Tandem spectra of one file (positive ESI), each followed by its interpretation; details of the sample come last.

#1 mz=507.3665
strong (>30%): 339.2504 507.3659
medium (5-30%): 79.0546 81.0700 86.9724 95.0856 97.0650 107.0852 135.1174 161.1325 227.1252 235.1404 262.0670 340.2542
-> Ion formula probably C30H51O6+. This ion alone may not settle the call. RT 377 s.

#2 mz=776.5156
strong (>30%): 125.0964 [C8H13O+] 229.1436 [C12H21O4+] 257.1747 [C14H25O4+]
medium (5-30%): 69.0702 [C5H9+] 89.0600 [C4H9O2+] 97.1012 [C7H13+] 107.0858 [C8H11+] 171.1016 [C9H15O3+] 184.0741 189.1124 [C9H17O4+] 230.1472 239.1649 [C14H23O3+] 315.2166 [C17H31O5+] 343.2485 [C19H35O5+]
-> Ion C40H74NO13+, likely [M+NH4]+ of C40H70O13; structure open. (p = 0.78). RT 378 s.

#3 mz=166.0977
strong (>30%): 84.9598 124.0872 [C6H10N3+ loss of C2H2O] 166.0977 [C8H12N3O+ precursor]
medium (5-30%): 59.0608 [C2H7N2+ loss of C6H5NO] 83.0605 [C4H7N2+ loss of C4H5NO] 102.9704 107.0605 [C6H7N2+ loss of C2H5NO] 115.9643 120.0810 125.0714 [C6H9N2O+ loss of C2H3N] 125.0824 125.0906 148.0872 [C8H10N3+ loss of H2O]
-> Ion C8H12N3O+, likely [M+H]+ of C8H11N3O; structure open. (p = 0.85). RT 379 s.
Structure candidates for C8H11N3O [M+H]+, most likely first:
  0.08 N-(2,4-diaminophenyl)acetamide, CC(=O)Nc1ccc(N)cc1N
  0.05 CC(=O)Nc1cnc(C)nc1C (in silico)
  0.03 N-(2,5-dimethylpyrimidin-4-yl)acetamide, CC(=O)Nc1nc(C)ncc1C (in silico)
  0.84 other

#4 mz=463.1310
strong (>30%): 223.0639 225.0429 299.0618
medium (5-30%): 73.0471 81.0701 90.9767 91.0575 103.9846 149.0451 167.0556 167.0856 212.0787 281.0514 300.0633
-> Fragments with one fitting formula: 149.0451 C5H9O5+, 81.0701 C6H9+. No formula scored well. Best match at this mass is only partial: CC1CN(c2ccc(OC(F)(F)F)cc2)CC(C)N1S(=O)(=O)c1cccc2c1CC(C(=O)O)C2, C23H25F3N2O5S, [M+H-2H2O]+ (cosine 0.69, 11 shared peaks). RT 379 s.

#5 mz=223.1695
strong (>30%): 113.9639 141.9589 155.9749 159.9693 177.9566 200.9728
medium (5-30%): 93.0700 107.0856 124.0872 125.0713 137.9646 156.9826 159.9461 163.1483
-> Ion C14H23O2+, likely [M+H]+ of C14H22O2; structure open. Much of the strong signal is not assigned to this ion. RT 382 s.

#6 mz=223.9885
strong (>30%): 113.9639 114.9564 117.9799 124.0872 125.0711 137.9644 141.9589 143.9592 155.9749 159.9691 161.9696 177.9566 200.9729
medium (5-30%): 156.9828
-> Reads as inorganic or metal-containing ion. (p = 0.80). RT 384 s.

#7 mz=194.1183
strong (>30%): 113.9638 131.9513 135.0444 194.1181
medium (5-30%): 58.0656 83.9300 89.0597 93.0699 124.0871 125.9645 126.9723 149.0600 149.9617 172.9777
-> Ion formula probably C11H16NO2+. This spectrum alone may not be enough to confirm it. RT 385 s.

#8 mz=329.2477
strong (>30%): 81.0700 [C6H9+] 98.9843 329.2476 [C22H33O2+ precursor]
medium (5-30%): 67.0546 [C5H7+] 93.0699 [C7H9+] 95.0856 [C7H11+] 107.0856 [C8H11+] 109.1013 [C8H13+] 119.0857 [C9H11+] 121.1013 [C9H13+] 131.0856 [C10H11+ loss of C12H22O2] 133.1015 [C10H13+ loss of C12H20O2] 135.1171 [C10H15+ loss of C12H18O2] 145.1013 [C11H13+ loss of C11H20O2]
-> Composition C22H33O2+; not identified further. Likely class: Fatty Acyls. (p = 1.00). RT 389 s.

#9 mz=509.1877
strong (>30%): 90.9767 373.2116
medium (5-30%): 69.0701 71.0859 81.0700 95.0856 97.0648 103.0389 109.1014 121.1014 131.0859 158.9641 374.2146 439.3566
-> Fragments with one fitting formula: 131.0859 C10H11+, 121.1014 C9H13+, 109.1014 C8H13+, 103.0389 C4H7O3+, 97.0648 C6H9O+, 95.0856 C7H11+, 81.0700 C6H9+, 71.0859 C5H11+, 69.0701 C5H9+. No formula scored well. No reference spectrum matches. RT 389 s.

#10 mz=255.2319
strong (>30%): 57.0704 [C4H9+ loss of C12H22O2] 69.0702 [C5H9+ loss of C11H22O2] 83.0857 [C6H11+ loss of C10H20O2] 97.1011 [C7H13+ loss of C9H18O2] 121.1014 [C9H13+ loss of C7H18O2] 167.0857
medium (5-30%): 55.0547 [C4H7+] 71.0858 [C5H11+ loss of C11H20O2] 81.0701 [C6H9+ loss of C10H22O2] 97.0648 [C6H9O+ loss of C10H22O] 107.0856 [C8H11+ loss of C8H20O2] 135.1173 [C10H15+ loss of C6H16O2] 149.1327 190.0010
-> Composition C16H31O2+; not identified further. (p = 1.00). RT 389 s.

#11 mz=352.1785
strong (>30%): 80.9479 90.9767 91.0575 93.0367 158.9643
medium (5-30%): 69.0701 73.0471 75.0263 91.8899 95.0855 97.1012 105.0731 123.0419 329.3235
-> Reads as metal adduct ion. This scan alone may not settle the call. (p = 0.73). RT 390 s.

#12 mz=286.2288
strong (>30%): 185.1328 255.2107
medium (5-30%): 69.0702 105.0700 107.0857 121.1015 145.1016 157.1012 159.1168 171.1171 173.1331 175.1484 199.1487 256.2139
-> Fragments with one fitting formula: 173.1331 C13H17+, 171.1171 C13H15+, 159.1168 C12H15+, 157.1012 C12H13+, 145.1016 C11H13+, 121.1015 C9H13+, 107.0857 C8H11+, 105.0700 C8H9+, 69.0702 C5H9+. No formula scored well. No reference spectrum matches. RT 391 s.

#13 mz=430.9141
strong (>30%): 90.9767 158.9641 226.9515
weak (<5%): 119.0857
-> Probably not a sample metabolite as such: salt cluster ion, C6H6O12Na7+. (p = 0.84). RT 391 s.

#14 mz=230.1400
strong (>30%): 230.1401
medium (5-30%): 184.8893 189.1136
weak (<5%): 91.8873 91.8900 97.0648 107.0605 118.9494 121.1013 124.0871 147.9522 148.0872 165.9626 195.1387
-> Ion formula probably C12H16N5+. This scan alone may not settle the call. RT 392 s.

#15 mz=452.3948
strong (>30%): 89.0597 133.0862 239.1489 [C10H23O6+]
medium (5-30%): 151.0966 [C6H15O4+] 177.1122 195.1235 [C8H19O5+] 240.1522
weak (<5%): 71.0859 [C5H11+] 90.0630 134.0896
-> [M+NH4]+ of C24H50O6; probably CCCCCCCCCCCCCCOCCOCCOCCOCCOCCO or a near isomer. Likely class: Organooxygen compounds. (p = 0.74). RT 393 s.
Structure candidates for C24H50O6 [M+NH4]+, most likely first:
  0.74 CCCCCCCCCCCCCCOCCOCCOCCOCCOCCO
  0.26 other

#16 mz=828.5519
strong (>30%): 86.0965 [C5H12N+] 146.9820 [C2H5NaO4P+]
medium (5-30%): 57.0704 [C4H9+] 67.0546 [C5H7+] 71.0858 [C5H11+] 79.0545 [C6H7+] 81.0700 [C6H9+] 91.0542 [C7H7+] 93.0699 [C7H9+] 95.0855 [C7H11+] 184.0737
weak (<5%): 71.0733 89.0597
-> Likely the lipid PC 38:6 (C46H80NO8P, [M+Na]+). (p = 0.81). RT 393 s.

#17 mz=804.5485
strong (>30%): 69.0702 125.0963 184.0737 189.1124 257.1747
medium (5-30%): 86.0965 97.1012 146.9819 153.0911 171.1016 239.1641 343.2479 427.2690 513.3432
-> Fragments with one fitting formula: 171.1016 C9H15O3+, 125.0963 C8H13O+, 97.1012 C7H13+, 86.0965 C5H12N+, 69.0702 C5H9+. No formula scored well. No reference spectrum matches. RT 393 s.

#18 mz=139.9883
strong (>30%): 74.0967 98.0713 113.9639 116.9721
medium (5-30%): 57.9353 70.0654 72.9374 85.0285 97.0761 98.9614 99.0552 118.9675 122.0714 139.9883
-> Reads as inorganic or metal-containing ion. This scan alone may not settle the call. (p = 0.78). RT 394 s.

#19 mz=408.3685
strong (>30%): 89.0598 133.0862 195.1232 [C8H19O5+]
medium (5-30%): 107.0703 [C4H11O3+] 151.0966 [C6H15O4+] 177.1121 196.1265
-> [M+NH4]+ of C22H46O5; a weak lead is 2-[2-[2-(2-tetradecoxyethoxy)ethoxy]ethoxy]ethanol, CCCCCCCCCCCCCCOCCOCCOCCOCCO or something close to it. Likely class: Organooxygen compounds. (p = 0.64). RT 395 s.
Structure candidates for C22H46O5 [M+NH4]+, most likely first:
  0.64 2-[2-[2-(2-tetradecoxyethoxy)ethoxy]ethoxy]ethanol, CCCCCCCCCCCCCCOCCOCCOCCOCCO
  0.36 other

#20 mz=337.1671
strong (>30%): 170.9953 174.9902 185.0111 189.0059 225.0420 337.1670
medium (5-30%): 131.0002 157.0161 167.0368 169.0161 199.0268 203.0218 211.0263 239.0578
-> Reads as metal adduct ion. (p = 0.88). RT 395 s.

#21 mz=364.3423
strong (>30%): 89.0598 151.0967 [C6H15O4+]
medium (5-30%): 133.0863 152.0999
-> [M+NH4]+ of C20H42O4; a weak lead is 2-[2-(2-tetradecoxyethoxy)ethoxy]ethanol, CCCCCCCCCCCCCCOCCOCCOCCO or something close to it. Likely class: Organooxygen compounds. (p = 0.52). RT 395 s.
Structure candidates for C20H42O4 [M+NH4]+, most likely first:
  0.52 2-[2-(2-tetradecoxyethoxy)ethoxy]ethanol, CCCCCCCCCCCCCCOCCOCCOCCO
  0.05 2-[2-(2-tetradecan-2-yloxyethoxy)ethoxy]ethanol, CCCCCCCCCCCCC(C)OCCOCCOCCO
  0.43 other

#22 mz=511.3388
strong (>30%): 81.0701 [C6H9+] 511.3382 [C30H48NaO5+ precursor]
medium (5-30%): 62.9822 67.0546 [C5H7+] 69.0702 [C5H9+] 79.0544 [C6H7+] 89.0598 91.8891 93.0699 [C7H9+] 95.0856 [C7H11+] 109.1013 [C8H13+] 119.0860 [C9H11+] 236.2376 279.2321 [C18H31O2+]
-> Ion formula probably C30H48NaO5+. This ion alone may not settle the call. (p = 0.68). RT 395 s.

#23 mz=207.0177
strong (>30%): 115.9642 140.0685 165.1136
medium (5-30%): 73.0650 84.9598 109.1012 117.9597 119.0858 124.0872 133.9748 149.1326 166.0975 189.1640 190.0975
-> No formula scored well. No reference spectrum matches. RT 396 s.

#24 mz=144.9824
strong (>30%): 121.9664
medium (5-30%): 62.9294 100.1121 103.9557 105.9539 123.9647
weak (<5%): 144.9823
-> Reads as inorganic or metal-containing ion. (p = 0.80). RT 396 s.

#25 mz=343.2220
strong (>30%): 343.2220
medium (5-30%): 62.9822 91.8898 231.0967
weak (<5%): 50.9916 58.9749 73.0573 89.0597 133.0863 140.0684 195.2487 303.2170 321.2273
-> Fragments with one fitting formula: 133.0863 C6H13O3+, 89.0597 C4H9O2+. Often a marker: 133.0863 (polyethylene glycol unit), 89.0597 (polyethylene glycol unit); isomers are possible. No formula scored well. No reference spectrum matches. RT 397 s.

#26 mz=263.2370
strong (>30%): 67.0546 [C5H7+ loss of C13H24O] 81.0701 [C6H9+ loss of C12H22O] 95.0856 [C7H11+ loss of C11H20O] 109.1014 [C8H13+ loss of C10H18O] 245.2265 [C18H29+ loss of H2O] 263.2370 [C18H31O+ precursor]
medium (5-30%): 93.0700 [C7H9+ loss of C11H22O] 107.0857 [C8H11+ loss of C10H20O] 121.1014 [C9H13+ loss of C9H18O] 123.1171 [C9H15+ loss of C9H16O] 133.1016 [C10H13+ loss of C8H18O] 135.1172 [C10H15+ loss of C8H16O] 147.1171 [C11H15+ loss of C7H16O] 161.1324 [C12H17+ loss of C6H14O]
-> Composition C18H31O+; not identified further. Likely class: Fatty Acyls. (p = 1.00). RT 397 s.

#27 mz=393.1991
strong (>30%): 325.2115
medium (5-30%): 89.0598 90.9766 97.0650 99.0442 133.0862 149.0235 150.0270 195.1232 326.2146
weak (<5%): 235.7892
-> Fragments with one fitting formula: 133.0862 C6H13O3+, 99.0442 C5H7O2+, 97.0650 C6H9O+, 89.0598 C4H9O2+. No formula scored well. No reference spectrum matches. RT 398 s.

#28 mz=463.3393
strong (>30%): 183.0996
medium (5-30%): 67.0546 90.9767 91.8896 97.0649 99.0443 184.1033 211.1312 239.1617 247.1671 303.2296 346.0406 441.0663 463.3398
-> Fragments with one fitting formula: 99.0443 C5H7O2+, 97.0649 C6H9O+, 67.0546 C5H7+. No formula scored well. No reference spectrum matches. RT 398 s.

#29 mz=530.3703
strong (>30%): 69.0702 [C5H9+] 97.1012 [C7H13+] 125.0964 [C8H13O+] 171.1017 [C9H15O3+] 189.1126 [C9H17O4+] 257.1747 [C14H25O4+] 513.3433 [C28H49O8+ loss of NH3] 514.3467
medium (5-30%): 83.0857 [C6H11+] 107.0857 [C8H11+] 153.0912 [C9H13O2+] 239.1641 [C14H23O3+] 299.2584 [C18H35O3+] 427.2687 [C23H39O7+ loss of C5H13NO]
-> Ion formula probably C28H52NO8+. (p = 0.56). RT 398 s.

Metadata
Organism or sample type: Homo sapiens
MS platform: Q Exactive
Study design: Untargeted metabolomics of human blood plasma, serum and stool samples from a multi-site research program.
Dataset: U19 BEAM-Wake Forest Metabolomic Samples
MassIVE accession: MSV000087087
